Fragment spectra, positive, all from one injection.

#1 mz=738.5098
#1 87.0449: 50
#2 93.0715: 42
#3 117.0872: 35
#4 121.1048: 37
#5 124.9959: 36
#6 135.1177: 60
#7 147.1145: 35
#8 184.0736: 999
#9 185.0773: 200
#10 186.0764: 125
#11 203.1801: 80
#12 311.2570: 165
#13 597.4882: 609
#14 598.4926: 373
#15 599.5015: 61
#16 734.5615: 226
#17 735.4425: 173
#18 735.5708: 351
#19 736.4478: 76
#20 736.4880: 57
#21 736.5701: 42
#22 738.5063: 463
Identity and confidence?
Composition C41H73NO8P+; not identified further. tR 12.5 min.

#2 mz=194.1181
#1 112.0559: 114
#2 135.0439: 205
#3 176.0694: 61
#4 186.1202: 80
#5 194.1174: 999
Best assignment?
Composition C11H16NO2+; not identified further. tR 12.5 min.

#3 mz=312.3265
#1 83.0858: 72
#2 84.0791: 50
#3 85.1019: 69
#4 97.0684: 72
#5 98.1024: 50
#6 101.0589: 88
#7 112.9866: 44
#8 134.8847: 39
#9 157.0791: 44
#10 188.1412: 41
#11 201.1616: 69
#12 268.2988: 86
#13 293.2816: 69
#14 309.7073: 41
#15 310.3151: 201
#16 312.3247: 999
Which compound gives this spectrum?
Low-mass fragments fit 85.1019 C6H13+, 83.0858 C6H11+. tR 12.7 min.

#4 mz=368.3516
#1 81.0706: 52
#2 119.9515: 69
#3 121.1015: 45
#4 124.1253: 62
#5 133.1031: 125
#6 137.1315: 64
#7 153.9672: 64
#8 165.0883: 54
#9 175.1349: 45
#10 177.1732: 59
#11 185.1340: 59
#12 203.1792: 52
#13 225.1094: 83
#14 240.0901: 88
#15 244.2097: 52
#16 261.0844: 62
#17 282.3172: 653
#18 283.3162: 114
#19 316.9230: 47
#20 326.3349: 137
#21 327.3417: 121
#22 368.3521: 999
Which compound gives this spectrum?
Candidate ion formulas, none certain: C23H46NO2+ (score 0.13, explains 26%). Low-mass fragments fit 121.1015 C9H13+, 81.0706 C6H9+. tR 12.7 min.

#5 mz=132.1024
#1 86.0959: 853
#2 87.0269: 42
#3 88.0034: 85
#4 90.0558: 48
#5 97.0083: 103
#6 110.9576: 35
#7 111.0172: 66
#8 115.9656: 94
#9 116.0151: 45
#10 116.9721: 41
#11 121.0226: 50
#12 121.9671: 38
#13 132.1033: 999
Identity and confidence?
[M+H]+ of C6H13NO2; a weak lead is Leucine, CC(C)CC(N)C(=O)O or something close to it. tR 12.8 min.
Fragment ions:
  86.0959 C5H12N+ (loss of CH2O2)
  90.0558 C3H8NO2+ (loss of C3H6)
  132.1033 C6H14NO2+ (precursor)
Structure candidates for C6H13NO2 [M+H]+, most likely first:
  Leucine, CC(C)CC(N)C(=O)O, p=0.51
  Isoleucine, CCC(C)C(N)C(=O)O, p=0.07
  none of these, p=0.42

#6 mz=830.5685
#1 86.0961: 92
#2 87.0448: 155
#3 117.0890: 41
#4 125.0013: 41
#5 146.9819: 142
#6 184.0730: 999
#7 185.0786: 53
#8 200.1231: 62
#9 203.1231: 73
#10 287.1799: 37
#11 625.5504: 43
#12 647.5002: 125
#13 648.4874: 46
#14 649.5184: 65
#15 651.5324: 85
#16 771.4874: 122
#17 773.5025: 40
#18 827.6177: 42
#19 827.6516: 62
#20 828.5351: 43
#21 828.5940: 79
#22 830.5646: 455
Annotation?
Ion C48H81NO8P+, likely [M+H]+ of C48H80NO8P; structure open. tR 13.0 min.
Fragment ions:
  86.0961 C5H12N+
  87.0448 C4H7O2+
  125.0013 C2H6O4P+
  184.0730 C5H15NO4P+
  830.5646 C48H81NO8P+ (precursor)

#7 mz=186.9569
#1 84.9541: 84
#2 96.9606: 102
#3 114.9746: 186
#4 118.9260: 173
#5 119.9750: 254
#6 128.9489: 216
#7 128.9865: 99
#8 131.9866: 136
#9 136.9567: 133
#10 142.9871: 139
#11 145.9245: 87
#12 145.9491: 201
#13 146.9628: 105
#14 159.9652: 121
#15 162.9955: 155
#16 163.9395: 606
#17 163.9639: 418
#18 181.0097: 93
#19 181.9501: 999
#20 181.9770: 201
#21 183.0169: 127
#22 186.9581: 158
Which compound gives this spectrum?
Reads as inorganic or metal-containing ion. tR 13.5 min.

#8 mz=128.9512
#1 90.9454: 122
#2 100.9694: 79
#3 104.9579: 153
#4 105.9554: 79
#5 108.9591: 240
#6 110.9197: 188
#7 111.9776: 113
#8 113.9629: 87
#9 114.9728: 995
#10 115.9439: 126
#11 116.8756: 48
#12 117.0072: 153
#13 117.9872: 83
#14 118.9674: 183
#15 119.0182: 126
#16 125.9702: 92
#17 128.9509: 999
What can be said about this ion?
Reads as inorganic or metal-containing ion. tR 13.8 min.

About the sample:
Source: Mus musculus
Acquired on: maXis
Preparation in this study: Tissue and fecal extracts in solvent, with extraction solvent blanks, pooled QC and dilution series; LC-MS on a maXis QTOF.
Material: placenta
Treatment: Streptococcus with PIC
Dataset: CalTech murine model autism study
Tags: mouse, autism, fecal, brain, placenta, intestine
